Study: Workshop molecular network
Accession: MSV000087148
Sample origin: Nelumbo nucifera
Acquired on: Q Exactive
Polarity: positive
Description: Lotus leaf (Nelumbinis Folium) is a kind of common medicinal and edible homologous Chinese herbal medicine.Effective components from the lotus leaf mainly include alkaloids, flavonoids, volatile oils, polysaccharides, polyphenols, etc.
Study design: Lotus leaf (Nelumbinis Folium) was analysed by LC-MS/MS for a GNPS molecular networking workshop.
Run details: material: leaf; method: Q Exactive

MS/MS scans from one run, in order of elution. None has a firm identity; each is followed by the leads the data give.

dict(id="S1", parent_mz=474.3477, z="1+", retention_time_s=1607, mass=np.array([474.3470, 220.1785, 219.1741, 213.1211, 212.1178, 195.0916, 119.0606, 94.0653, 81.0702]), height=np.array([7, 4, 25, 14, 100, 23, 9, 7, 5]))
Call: Low-mass fragments fit 119.0606 C7H7N2+, 94.0653 C6H8N+.

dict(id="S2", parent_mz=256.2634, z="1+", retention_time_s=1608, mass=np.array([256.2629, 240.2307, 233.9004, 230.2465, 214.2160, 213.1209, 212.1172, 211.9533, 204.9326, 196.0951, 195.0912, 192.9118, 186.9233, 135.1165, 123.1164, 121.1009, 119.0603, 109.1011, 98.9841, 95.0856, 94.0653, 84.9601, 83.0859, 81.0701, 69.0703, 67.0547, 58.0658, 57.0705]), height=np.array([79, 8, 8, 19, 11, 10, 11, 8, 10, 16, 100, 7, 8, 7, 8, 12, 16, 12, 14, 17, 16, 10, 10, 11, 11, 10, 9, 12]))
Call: Tentative composition C16H34NO+.

dict(id="S3", parent_mz=219.1741, z="1+", retention_time_s=1611, mass=np.array([219.1739, 205.1585, 204.1462, 203.1427, 161.1319, 135.9260]), height=np.array([100, 1, 2, 11, 1, 1]), ann=["precursor", "C14H21O+", "", "C14H19O+", "C12H17+", ""])
Call: Ion C15H23O+, likely [M+H]+ of C15H22O; structure open.
Ranked candidates for C15H22O [M+H]+: 2,2,3,4,5,6,7-heptamethyl-4H-1-benzofuran, CC1=C2OC(C)(C)C(C)=C2C(C)C(C)=C1C (0.15) | other (0.85)

dict(id="S4", parent_mz=555.2924, z="1+", retention_time_s=1612, mass=np.array([314.2760, 313.2730, 155.0100, 123.1168, 109.1012, 109.0284, 98.9844, 97.1014, 95.0858, 85.1016, 83.0859, 81.0703, 71.0861, 69.0704, 57.0706]), height=np.array([6, 29, 100, 4, 10, 4, 16, 4, 16, 10, 8, 10, 17, 5, 18]), ann=["", "", "C3H8O5P+", "C9H15+", "C8H13+", "C6H5O2+", "H4O4P+", "C7H13+", "C7H11+", "C6H13+", "C6H11+", "C6H9+", "C5H11+", "C5H9+", "C4H9+"])
Call: Likely the lipid LPI 16:0 (C25H49O12P, [M+H-H2O]+).

dict(id="S5", parent_mz=292.0747, z="1+", retention_time_s=1612, mass=np.array([290.2467, 251.1417, 249.1847, 229.0737, 228.9219, 227.9433, 226.9252, 219.1739, 212.1180, 196.0957, 195.0914, 149.0230, 135.0801, 131.0854, 119.0605, 109.0649, 107.0855, 101.0600, 98.9845, 95.0858, 95.0686, 94.0654, 93.0701, 84.9601, 81.0703, 69.0704, 67.0547, 57.0704]), height=np.array([6, 5, 10, 6, 8, 9, 6, 22, 5, 6, 42, 5, 7, 5, 33, 5, 9, 6, 28, 7, 5, 100, 6, 9, 8, 6, 6, 9]), ann=["", "", "", "", "", "", "", "", "C13H14N3+", "", "C13H11N2+", "C8H5O3+", "C9H11O+", "C10H11+", "C7H7N2+", "C7H9O+", "C8H11+", "C5H9O2+", "", "C7H11+", "", "C6H8N+", "C7H9+", "", "C6H9+", "C5H9+", "C5H7+", "C4H9+"])
Call: Tentative composition C13H14N3O3S+.
Ranked candidates for C13H13N3O3S [M+H]+: 1-phenyl-3-(4-sulfamoylphenyl)urea, NS(=O)(=O)c1ccc(NC(=O)Nc2ccccc2)cc1 (0.29) | 1-phenyl-3-(3-sulfamoylphenyl)urea, NS(=O)(=O)c1cccc(NC(=O)Nc2ccccc2)c1 (0.04) | other (0.67)

dict(id="S6", parent_mz=313.2733, z="1+", retention_time_s=1612, mass=np.array([313.2730, 267.9285, 253.1576, 250.9008, 249.9179, 248.9005, 231.9073, 159.0805, 157.0646, 151.0747, 137.1318, 123.1167, 109.1013, 99.0805, 97.1014, 95.0857, 93.0699, 89.0598, 85.1016, 84.9601, 83.0860, 81.0703, 71.0861, 69.0705, 67.0549, 57.0706, 57.0342, 55.0548]), height=np.array([82, 32, 10, 9, 26, 8, 5, 6, 16, 8, 6, 10, 22, 11, 17, 47, 5, 6, 54, 26, 32, 35, 84, 20, 13, 100, 21, 9]), ann=["precursor", "", "", "", "", "", "", "", "", "", "C10H17+", "C9H15+", "C8H13+", "C6H11O+", "C7H13+", "C7H11+", "C7H9+", "", "C6H13+", "", "C6H11+", "C6H9+", "C5H11+", "C5H9+", "C5H7+", "C4H9+", "C3H5O+", "C4H7+"])
Call: Likely the lipid MG 16:0 (C19H38O4, [M+H-H2O]+).

dict(id="S7", parent_mz=353.2682, z="1+", retention_time_s=1615, mass=np.array([312.3244, 267.9276, 261.2204, 253.1580, 251.1427, 249.9177, 235.1875, 234.1844, 219.1736, 178.1218, 161.1318, 159.1170, 157.0647, 149.1319, 147.1162, 145.1007, 135.1167, 123.1171, 121.1011, 109.1011, 107.0858, 95.0858, 93.0700, 83.0859, 81.0703, 69.0705, 67.0548, 57.0705]), height=np.array([25, 46, 37, 100, 20, 29, 13, 55, 53, 13, 11, 12, 61, 17, 11, 13, 26, 25, 27, 33, 34, 38, 18, 11, 60, 21, 29, 17]), ann=["", "", "", "", "", "", "", "", "C15H23O+", "", "C12H17+", "C12H15+", "C11H9O+", "C11H17+", "C11H15+", "C11H13+", "C10H15+", "C9H15+", "C9H13+", "C8H13+", "C8H11+", "C7H11+", "C7H9+", "C6H11+", "C6H9+", "C5H9+", "C5H7+", "C4H9+"])
Call: The ion is C21H37O4+.

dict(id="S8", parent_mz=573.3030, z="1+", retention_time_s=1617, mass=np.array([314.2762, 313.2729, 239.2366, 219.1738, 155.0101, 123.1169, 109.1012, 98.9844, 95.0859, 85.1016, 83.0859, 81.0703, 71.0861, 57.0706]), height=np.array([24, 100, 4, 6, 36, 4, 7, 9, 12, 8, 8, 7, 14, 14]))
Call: The ion is C25H50O12P+.

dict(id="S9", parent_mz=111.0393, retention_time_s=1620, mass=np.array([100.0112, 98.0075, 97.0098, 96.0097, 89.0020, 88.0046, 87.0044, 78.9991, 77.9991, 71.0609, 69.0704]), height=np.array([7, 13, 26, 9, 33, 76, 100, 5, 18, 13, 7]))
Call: Not annotated.

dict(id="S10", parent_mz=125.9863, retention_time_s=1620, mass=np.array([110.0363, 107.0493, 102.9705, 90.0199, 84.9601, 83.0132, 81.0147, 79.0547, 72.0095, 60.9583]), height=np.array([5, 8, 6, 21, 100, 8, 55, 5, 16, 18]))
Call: No confident match or formula.

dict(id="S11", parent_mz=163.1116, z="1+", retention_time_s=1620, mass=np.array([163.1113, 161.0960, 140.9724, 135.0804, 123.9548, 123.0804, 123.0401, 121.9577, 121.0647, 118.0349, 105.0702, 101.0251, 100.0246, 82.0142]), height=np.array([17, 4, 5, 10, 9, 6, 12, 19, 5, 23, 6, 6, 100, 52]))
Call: Tentative composition C11H15O+. The call may need more than this one scan. Much of the strong signal is not assigned to this ion.

dict(id="S12", parent_mz=331.1549, z="1+", retention_time_s=1621, mass=np.array([331.1526, 284.9189, 239.1013, 238.0971, 237.9076, 213.1208, 212.1177, 195.0912, 137.0712, 135.0550, 123.1168, 119.0604, 116.0526, 109.1009, 98.9844, 95.0859, 94.0654, 88.0218, 85.1014, 84.9601, 83.0861, 81.0702, 74.0605, 71.0861, 57.0706]), height=np.array([5, 5, 4, 18, 7, 16, 100, 22, 10, 7, 6, 32, 4, 4, 90, 9, 26, 6, 5, 19, 4, 6, 5, 12, 12]), ann=["precursor", "", "", "C14H12N3O+", "", "", "C13H14N3+", "C13H11N2+", "C7H9N2O+", "C7H7N2O+", "", "C7H7N2+", "", "C8H13+", "", "C7H11+", "C6H8N+", "", "", "", "C6H11+", "C6H9+", "C3H8NO+", "C5H11+", "C4H9+"])
Call: Tentative composition C20H19N4O+. Class: Benzene and substituted derivatives.
Ranked candidates for C20H18N4O [M+H]+: 1-(N,N'-diphenylcarbamimidoyl)-3-phenylurea, O=C(NC(=Nc1ccccc1)Nc1ccccc1)Nc1ccccc1 (0.34) | other (0.66)

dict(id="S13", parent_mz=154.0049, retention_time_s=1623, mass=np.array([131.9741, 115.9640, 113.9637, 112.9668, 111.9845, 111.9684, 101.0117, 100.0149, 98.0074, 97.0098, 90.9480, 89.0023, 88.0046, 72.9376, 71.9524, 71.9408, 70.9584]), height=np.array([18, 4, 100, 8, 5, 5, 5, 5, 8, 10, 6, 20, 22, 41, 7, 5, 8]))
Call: Likely inorganic or metal-containing ion.

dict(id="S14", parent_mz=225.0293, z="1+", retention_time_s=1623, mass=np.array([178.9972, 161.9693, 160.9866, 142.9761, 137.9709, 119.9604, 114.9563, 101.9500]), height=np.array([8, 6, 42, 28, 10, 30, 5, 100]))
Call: Likely inorganic or metal-containing ion.

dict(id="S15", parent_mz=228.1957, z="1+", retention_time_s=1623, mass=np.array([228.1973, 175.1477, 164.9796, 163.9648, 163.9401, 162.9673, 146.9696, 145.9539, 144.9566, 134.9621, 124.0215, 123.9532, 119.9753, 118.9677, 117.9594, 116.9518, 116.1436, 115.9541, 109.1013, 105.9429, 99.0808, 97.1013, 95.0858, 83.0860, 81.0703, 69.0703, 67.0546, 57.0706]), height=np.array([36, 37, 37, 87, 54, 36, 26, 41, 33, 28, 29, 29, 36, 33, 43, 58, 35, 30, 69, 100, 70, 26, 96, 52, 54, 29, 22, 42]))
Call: Tentative composition C13H26NO2+.

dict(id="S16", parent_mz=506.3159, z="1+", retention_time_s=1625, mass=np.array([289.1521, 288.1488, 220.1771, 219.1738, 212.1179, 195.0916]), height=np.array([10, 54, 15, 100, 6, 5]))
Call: Unassigned.

dict(id="S17", parent_mz=355.1897, z="1+", retention_time_s=1625, mass=np.array([308.8993, 267.9291, 261.2205, 254.1609, 253.1579, 249.9180, 234.1849, 219.1738, 159.1165, 159.0804, 158.0676, 157.0646, 149.1321, 135.1164, 133.1006, 133.0646, 121.1009, 109.1012, 107.0857, 95.0859, 93.0702, 84.9600, 83.0857, 81.0704, 71.0862, 69.0704, 67.0547, 57.0706]), height=np.array([8, 16, 10, 20, 100, 11, 14, 49, 6, 15, 10, 58, 7, 9, 7, 7, 9, 16, 19, 22, 12, 8, 8, 22, 13, 7, 12, 13]), ann=["", "", "", "", "", "", "", "C15H23O+", "C12H15+", "C11H11O+", "", "C11H9O+", "C11H17+", "C10H15+", "C10H13+", "C9H9O+", "C9H13+", "C8H13+", "C8H11+", "C7H11+", "C7H9+", "", "C6H11+", "C6H9+", "C5H11+", "C5H9+", "C5H7+", "C4H9+"])
Call: Ion C22H27O4+, likely [M+H]+ of C22H26O4; structure open. Class: Steroids and steroid derivatives.
Ranked candidates for C22H26O4 [M+H]+: CC(=O)Oc1ccc2c(c1)C=CC1C2CCC2(C)C(OC(C)=O)CCC12 (in silico) (0.13) | other (0.87)

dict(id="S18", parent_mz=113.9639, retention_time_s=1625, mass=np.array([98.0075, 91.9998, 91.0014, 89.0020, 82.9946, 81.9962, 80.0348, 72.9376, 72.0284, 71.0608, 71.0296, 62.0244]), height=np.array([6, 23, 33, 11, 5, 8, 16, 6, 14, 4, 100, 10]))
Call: Probably not a sample metabolite as such: iron adduct ion, FeC2H4NO+. This scan alone may not settle the call.

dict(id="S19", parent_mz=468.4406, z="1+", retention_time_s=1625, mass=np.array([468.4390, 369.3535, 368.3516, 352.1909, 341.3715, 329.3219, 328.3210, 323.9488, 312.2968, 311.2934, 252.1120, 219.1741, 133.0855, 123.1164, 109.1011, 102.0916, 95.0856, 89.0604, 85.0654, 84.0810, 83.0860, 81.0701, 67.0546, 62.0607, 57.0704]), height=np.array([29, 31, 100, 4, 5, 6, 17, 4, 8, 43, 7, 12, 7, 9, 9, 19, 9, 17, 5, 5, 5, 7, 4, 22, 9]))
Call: The ion is C29H58NO3+.
